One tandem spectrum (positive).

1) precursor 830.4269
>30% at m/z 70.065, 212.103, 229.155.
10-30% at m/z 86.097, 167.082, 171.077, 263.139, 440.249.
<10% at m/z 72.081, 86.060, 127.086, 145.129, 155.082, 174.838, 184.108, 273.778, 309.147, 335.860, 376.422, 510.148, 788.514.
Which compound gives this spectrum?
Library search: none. No formula scored well. Low-mass fragments fit 171.077 C7H11N2O3+, 167.082 C8H11N2O2+, 155.082 C7H11N2O2+, 127.086 C6H11N2O+, 86.097 C5H12N+, 86.060 C4H8NO+, 72.081 C4H10N+, 70.065 C4H8N+. Possible markers: 86.097 (leucine or isoleucine immonium), 70.065 (proline immonium). It comes off at 332 s.

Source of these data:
Mass spectrometer: Q Exactive
Preparation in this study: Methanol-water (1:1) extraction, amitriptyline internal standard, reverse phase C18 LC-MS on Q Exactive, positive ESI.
Treatment: reference chemical mix
Extract: methanol-water (1:1)
Medium: diluted BHI
Time: 24 h
Method: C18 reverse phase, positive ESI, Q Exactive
Run type: medium control
Setting: anaerobic
Data set: Bacteroides thetaiotaomicron
